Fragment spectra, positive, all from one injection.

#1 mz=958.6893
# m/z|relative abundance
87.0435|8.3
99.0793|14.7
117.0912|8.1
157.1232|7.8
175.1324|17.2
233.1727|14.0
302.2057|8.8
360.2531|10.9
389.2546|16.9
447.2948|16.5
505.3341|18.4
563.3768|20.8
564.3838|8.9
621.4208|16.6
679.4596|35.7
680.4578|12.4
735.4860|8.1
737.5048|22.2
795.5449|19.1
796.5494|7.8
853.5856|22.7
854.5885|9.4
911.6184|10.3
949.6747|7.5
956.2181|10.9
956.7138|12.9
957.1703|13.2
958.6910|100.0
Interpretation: Small ions: 117.0912 C6H13O2+, 87.0435 C4H7O2+. Elutes at 584 s.

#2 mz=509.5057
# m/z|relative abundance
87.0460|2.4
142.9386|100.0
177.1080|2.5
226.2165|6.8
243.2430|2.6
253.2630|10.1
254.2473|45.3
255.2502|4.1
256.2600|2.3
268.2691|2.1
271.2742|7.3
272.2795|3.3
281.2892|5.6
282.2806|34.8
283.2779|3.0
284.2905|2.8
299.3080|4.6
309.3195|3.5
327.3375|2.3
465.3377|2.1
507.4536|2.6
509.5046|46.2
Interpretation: Tentative composition C32H65N2O2+. A better scan would help confirm this. Elutes at 581 s.

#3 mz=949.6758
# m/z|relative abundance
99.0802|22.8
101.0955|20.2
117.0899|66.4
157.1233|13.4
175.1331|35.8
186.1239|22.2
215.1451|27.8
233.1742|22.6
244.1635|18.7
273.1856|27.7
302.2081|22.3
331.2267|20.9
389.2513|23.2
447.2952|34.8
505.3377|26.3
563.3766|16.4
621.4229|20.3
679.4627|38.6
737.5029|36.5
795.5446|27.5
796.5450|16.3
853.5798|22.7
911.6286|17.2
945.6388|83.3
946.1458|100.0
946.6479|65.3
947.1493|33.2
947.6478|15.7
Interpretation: Small ions: 101.0955 C6H13O+, 99.0802 C6H11O+. Elutes at 585 s.

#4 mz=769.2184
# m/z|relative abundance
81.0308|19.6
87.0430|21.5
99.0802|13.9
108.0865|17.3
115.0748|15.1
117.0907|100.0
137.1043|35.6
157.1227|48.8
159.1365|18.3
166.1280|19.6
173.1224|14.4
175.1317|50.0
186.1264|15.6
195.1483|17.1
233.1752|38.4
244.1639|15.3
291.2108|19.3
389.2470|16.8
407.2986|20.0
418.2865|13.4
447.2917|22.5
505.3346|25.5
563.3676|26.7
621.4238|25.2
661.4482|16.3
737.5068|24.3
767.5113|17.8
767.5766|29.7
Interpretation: Small ions: 117.0907 C6H13O2+, 115.0748 C6H11O2+, 99.0802 C6H11O+. Elutes at 590 s.

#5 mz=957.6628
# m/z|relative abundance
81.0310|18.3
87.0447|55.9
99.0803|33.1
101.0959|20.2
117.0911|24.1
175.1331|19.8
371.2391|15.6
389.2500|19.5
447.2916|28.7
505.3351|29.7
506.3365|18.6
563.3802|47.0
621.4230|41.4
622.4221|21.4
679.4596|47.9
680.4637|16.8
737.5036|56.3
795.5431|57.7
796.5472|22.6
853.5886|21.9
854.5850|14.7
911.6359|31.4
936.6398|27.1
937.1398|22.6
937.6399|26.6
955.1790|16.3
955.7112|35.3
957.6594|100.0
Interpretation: Small ions: 117.0911 C6H13O2+, 101.0959 C6H13O+, 99.0803 C6H11O+. Elutes at 591 s.

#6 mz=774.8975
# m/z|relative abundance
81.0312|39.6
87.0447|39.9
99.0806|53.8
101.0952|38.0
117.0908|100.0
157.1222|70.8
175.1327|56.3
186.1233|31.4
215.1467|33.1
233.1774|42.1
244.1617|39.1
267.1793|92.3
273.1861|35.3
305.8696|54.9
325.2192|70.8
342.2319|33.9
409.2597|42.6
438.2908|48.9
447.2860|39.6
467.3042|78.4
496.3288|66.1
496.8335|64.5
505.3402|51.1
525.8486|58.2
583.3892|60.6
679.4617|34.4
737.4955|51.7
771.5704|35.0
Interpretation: Small ions: 157.1222 C9H17O2+, 117.0908 C6H13O2+, 99.0806 C6H11O+. Elutes at 590 s.

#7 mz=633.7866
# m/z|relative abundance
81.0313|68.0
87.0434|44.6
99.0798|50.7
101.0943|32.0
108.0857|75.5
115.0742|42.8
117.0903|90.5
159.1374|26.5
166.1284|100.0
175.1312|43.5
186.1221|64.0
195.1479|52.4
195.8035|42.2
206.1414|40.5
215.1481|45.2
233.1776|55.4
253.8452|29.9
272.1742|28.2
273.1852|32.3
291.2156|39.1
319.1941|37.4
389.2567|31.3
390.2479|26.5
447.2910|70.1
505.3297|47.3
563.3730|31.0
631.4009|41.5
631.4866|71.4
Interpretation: Small ions: 159.1374 C9H19O2+, 117.0903 C6H13O2+, 99.0798 C6H11O+, 87.0434 C4H7O2+. Elutes at 586 s.

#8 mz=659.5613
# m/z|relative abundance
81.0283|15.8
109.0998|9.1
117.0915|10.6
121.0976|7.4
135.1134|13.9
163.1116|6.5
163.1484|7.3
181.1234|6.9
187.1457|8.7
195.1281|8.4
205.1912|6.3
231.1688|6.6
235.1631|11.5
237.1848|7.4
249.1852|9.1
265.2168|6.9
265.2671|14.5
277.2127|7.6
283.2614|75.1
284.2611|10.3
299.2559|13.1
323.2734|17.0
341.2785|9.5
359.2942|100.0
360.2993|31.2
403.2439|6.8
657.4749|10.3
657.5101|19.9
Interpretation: Tentative composition C42H75O5+. Elutes at 584 s.

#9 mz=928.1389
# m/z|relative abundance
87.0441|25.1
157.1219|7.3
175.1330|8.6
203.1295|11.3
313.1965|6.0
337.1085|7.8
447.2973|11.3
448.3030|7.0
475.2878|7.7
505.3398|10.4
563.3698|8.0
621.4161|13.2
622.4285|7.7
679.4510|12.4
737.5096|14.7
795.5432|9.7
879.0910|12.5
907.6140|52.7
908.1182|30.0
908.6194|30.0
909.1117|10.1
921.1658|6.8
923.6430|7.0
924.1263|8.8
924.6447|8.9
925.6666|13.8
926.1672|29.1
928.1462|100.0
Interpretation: Small ions: 157.1219 C9H17O2+, 87.0441 C4H7O2+. Elutes at 580 s.

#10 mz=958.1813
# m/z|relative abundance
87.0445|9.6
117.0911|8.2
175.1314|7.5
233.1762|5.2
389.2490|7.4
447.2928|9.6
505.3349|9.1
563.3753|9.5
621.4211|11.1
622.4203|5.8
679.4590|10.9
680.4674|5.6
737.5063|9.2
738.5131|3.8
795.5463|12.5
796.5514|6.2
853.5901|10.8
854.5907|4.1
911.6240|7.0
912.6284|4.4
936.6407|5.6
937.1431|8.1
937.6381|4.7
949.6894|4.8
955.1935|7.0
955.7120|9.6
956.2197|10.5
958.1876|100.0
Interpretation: Small ions: 117.0911 C6H13O2+. Elutes at 590 s.

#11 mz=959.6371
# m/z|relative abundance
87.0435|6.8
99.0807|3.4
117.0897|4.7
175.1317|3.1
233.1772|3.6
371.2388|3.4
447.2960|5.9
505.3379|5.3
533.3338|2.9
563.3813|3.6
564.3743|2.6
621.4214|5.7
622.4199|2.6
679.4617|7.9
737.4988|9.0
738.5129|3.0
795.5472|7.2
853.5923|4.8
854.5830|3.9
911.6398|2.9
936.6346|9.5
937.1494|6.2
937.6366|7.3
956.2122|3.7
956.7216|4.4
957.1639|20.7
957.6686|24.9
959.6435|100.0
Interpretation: Small ions: 99.0807 C6H11O+, 87.0435 C4H7O2+. Elutes at 593 s.

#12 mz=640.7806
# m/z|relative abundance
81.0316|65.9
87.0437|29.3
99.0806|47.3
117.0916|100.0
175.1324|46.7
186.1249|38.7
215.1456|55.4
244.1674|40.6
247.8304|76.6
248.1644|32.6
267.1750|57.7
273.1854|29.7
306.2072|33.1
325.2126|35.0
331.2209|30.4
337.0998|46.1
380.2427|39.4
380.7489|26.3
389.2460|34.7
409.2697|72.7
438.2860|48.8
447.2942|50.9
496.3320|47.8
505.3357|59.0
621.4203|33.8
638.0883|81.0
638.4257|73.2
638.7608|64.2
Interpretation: Small ions: 99.0806 C6H11O+, 87.0437 C4H7O2+. Elutes at 585 s.

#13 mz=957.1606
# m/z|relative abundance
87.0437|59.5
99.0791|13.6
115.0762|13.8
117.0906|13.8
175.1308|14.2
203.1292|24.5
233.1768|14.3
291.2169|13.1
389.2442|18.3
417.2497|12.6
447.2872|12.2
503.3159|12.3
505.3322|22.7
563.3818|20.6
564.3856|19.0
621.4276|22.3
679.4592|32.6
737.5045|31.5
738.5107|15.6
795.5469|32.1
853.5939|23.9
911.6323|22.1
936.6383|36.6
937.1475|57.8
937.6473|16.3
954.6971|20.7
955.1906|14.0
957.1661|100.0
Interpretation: Small ions: 117.0906 C6H13O2+, 87.0437 C4H7O2+. Elutes at 593 s.

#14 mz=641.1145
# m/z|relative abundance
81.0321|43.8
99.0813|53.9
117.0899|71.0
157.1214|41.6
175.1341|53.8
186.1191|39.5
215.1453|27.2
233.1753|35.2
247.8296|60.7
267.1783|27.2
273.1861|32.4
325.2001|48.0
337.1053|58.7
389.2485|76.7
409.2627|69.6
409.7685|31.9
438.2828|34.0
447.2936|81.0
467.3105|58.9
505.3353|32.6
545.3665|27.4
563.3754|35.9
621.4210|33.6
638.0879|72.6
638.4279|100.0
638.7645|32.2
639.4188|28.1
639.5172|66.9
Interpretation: Tentative composition C30H25O16+. A better scan would help confirm this. Some main peaks are unassigned, so the spectrum may be mixed. Elutes at 584 s.

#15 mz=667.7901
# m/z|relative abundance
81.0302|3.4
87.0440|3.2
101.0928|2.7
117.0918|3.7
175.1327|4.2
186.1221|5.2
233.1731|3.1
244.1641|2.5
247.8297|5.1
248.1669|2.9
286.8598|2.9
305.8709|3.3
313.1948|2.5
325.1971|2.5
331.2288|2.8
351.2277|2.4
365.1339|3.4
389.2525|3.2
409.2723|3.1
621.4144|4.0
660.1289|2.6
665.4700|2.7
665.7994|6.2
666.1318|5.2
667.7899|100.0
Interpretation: Reads as inorganic or metal-containing ion. A better scan would help confirm this. Elutes at 594 s.

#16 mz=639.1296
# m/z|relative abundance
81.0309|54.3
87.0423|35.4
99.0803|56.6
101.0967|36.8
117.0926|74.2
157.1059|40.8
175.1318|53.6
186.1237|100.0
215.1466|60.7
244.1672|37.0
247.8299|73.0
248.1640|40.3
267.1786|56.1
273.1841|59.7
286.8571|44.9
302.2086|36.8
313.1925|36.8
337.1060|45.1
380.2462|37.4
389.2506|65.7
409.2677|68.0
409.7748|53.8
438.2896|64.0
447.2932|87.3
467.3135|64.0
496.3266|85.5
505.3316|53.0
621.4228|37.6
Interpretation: Small ions: 99.0803 C6H11O+. Elutes at 587 s.

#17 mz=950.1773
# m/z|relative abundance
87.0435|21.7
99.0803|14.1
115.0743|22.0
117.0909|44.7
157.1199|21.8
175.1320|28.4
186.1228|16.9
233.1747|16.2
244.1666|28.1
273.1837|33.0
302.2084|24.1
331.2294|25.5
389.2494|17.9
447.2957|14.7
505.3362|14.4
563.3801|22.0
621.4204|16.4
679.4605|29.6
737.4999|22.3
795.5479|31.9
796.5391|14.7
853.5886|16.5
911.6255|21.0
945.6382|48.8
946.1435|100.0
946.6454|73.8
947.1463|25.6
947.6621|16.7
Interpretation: Small ions: 117.0909 C6H13O2+, 99.0803 C6H11O+, 87.0435 C4H7O2+. Elutes at 584 s.

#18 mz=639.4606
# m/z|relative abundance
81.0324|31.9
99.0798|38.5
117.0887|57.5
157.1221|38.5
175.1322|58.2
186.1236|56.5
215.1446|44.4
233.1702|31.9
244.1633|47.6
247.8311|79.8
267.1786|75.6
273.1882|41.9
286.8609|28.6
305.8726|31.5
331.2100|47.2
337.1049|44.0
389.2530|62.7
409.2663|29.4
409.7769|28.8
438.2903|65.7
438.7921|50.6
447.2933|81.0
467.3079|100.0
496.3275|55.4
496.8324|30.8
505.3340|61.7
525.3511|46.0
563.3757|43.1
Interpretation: Small ions: 157.1221 C9H17O2+, 99.0798 C6H11O+. Elutes at 587 s.

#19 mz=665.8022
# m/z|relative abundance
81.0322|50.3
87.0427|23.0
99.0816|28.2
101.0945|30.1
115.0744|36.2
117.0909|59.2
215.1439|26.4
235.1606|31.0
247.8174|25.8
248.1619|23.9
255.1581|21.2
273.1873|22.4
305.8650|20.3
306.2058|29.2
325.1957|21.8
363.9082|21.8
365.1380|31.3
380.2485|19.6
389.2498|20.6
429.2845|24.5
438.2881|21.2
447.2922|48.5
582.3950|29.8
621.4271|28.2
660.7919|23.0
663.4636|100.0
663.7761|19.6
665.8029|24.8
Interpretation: Reads as inorganic or metal-containing ion. A better scan would help confirm this. Elutes at 594 s.

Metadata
Species: Homo sapiens
MS platform: maXis
Preparation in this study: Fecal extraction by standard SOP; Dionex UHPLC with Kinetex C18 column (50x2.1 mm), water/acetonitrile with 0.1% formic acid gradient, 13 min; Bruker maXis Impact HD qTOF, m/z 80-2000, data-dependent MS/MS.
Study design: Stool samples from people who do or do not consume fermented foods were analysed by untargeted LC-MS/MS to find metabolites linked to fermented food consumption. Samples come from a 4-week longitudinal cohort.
Run details: material: feces
Study: Danone fermentation study
